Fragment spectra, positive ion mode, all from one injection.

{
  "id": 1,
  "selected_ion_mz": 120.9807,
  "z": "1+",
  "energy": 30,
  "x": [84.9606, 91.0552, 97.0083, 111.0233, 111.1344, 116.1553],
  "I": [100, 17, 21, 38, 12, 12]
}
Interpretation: Reads as calcium adduct ion (CaC2H4NONa+). Eluted at 1441 s.

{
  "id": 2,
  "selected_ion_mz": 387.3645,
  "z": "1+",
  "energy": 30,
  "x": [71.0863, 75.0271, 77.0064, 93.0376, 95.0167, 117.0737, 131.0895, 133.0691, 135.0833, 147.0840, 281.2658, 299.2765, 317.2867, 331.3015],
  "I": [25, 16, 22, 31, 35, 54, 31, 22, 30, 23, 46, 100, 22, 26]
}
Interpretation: No annotation. Eluted at 1442 s.

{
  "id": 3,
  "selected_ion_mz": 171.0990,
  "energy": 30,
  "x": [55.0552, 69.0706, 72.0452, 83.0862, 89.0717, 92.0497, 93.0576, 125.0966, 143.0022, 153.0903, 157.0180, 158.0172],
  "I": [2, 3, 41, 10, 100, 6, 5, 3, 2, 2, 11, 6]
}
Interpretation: The ion is C12H12N+. The selected precursor is its M+1 isotope peak. Eluted at 1442 s.

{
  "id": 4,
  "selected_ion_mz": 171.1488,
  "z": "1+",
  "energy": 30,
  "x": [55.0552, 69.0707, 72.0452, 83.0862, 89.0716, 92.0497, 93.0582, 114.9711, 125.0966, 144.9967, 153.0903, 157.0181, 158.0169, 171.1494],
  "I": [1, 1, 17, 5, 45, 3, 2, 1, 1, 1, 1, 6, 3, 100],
  "label": ["", "", "C3H6NO+ (C6H13N lost)", "C6H11+ (C3H8N2O lost)", "C3H9N2O+ (C6H10 lost)", "C6H6N+ (C3H13NO lost)", "", "", "", "", "", "", "", "C9H19N2O+ (precursor)"]
}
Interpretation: [M+H]+ of C9H18N2O; best candidate, uncertain: 3-Cyclohexyl-1,1-dimethylurea, CN(C)C(=O)NC1CCCCC1. Eluted at 1441 s.
Ranked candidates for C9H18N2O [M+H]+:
  64% 3-Cyclohexyl-1,1-dimethylurea, CN(C)C(=O)NC1CCCCC1
  36% something else

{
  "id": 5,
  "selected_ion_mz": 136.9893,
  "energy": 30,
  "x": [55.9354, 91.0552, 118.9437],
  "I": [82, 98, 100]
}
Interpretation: Likely inorganic or metal-containing ion. A better scan would help confirm this. Eluted at 1443 s.

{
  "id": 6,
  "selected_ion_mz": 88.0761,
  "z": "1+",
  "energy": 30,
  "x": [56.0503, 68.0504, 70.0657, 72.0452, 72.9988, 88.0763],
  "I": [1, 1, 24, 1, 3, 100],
  "label": ["C3H6N+ (CH4O lost)", "", "C4H8N+ (H2O lost)", "", "", "C4H10NO+ (precursor)"]
}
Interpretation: The ion is C4H10NO+. Eluted at 1442 s.
Ranked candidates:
  28% Diethanolamine, OCCNCCO as [M+H-H2O]+
  5% 1,2-dimethylaziridin-2-ol, CN1CC1(C)O as [M+H]+
  4% 2-(1-Aziridinyl)ethanol, OCCN1CC1 as [M+H]+
  63% something else

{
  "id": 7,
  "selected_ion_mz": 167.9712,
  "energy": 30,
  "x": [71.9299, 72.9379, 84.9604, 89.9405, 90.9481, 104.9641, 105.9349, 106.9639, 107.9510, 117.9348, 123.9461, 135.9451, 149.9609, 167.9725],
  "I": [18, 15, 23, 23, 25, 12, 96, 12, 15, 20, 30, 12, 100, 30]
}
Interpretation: Likely inorganic or metal-containing ion. Eluted at 1443 s.

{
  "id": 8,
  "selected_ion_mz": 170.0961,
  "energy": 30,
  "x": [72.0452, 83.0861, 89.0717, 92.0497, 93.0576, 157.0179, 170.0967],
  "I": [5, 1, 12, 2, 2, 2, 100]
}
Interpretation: The ion is C12H12N+. Eluted at 1442 s.

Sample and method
Organism: Homo sapiens
MS platform: Agilent 6545 QTOF
Sample metadata: material: breast cancer cells; extract: 80% methanol; strain: MDA-MB-231; genotype: control (empty vector); chromatography: Reversed phase; Agilent InfityLab Poroshell 120 SB-C18 (100 x 2.1mm, 2.7um)
Data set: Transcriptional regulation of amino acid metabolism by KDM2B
